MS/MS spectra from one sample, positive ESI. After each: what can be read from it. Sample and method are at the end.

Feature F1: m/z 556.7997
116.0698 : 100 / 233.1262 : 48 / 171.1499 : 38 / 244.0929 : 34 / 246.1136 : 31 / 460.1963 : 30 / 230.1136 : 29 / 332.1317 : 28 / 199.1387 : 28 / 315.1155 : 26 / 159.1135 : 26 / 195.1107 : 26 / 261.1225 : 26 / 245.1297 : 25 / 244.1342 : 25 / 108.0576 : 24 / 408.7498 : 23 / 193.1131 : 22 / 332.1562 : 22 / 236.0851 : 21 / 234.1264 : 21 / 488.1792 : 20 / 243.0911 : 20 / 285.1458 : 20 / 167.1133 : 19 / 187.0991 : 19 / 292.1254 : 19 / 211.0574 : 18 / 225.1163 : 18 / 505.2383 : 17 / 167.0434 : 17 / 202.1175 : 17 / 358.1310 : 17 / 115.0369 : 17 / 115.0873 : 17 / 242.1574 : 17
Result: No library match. No formula scored well. Fragments with one fitting formula: 116.0698 C5H10NO2+, 115.0873 C5H11N2O+. Retention time: 3.3 min.

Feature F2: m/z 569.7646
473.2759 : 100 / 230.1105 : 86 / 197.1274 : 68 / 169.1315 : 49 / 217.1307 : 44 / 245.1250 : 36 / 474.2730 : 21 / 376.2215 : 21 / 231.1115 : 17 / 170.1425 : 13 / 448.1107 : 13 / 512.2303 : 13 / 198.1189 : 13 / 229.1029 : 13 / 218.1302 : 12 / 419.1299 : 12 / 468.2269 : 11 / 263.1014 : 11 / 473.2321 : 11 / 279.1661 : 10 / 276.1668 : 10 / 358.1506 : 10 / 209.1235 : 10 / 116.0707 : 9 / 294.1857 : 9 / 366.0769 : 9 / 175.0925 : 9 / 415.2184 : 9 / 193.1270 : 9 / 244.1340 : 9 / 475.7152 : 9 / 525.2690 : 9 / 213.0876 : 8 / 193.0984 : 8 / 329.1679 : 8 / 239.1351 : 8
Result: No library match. No formula scored well. Fragments with one fitting formula: 116.0707 C5H10NO2+. Retention time: 3.4 min.

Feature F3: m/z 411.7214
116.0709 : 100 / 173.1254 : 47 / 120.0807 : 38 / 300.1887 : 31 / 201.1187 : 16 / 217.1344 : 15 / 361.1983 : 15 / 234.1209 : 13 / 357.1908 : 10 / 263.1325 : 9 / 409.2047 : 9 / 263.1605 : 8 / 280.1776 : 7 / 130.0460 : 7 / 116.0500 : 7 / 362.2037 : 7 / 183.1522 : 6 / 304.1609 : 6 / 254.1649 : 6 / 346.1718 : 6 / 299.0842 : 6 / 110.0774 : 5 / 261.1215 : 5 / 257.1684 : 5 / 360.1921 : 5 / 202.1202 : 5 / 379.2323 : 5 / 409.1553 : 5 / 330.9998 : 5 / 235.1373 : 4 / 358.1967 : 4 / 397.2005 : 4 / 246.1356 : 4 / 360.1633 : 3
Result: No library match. No formula scored well. Fragments with one fitting formula: 120.0807 C8H10N+, 116.0709 C5H10NO2+. Often a marker: 120.0807 (phenylalanine immonium); isomers are possible. Retention time: 3.5 min.

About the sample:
Organism or sample type: Staphylococcus aureus
Mass spectrometer: maXis
Study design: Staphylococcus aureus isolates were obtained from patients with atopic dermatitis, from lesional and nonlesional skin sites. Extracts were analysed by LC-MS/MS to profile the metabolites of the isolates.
Material: bacterial isolate extract
Clinical group: atopic dermatitis
Extract: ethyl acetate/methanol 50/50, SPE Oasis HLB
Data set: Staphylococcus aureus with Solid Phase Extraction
Keywords: metabolomics, LC-MS
